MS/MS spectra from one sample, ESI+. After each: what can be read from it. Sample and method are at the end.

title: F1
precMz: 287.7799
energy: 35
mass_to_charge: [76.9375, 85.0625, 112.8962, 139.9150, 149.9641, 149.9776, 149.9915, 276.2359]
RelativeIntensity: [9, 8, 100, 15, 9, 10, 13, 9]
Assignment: Likely inorganic or metal-containing ion. Estimated probability 0.80. Observed at 1268 s.

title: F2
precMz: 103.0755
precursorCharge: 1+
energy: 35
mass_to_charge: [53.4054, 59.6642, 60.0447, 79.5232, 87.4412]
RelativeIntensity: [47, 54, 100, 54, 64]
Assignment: Composition C5H11O2+; not identified further. This scan alone may not settle the call. Some main peaks are unassigned, so the spectrum may be mixed. Observed at 1268 s.

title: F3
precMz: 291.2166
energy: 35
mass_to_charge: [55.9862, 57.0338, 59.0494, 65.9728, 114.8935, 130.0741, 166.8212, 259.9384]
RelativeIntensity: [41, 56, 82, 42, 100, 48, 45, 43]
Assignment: Tentative composition C15H31O5+. This scan alone may not settle the call. Some main peaks are unassigned, so the spectrum may be mixed. Observed at 1267 s.

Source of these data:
Organism or sample type: Vibrio cholerae
Acquired on: Thermo Fusion Orbitrap
Method: hilic pos
Strain: N16961 background
Material: bacterial cells
Sample: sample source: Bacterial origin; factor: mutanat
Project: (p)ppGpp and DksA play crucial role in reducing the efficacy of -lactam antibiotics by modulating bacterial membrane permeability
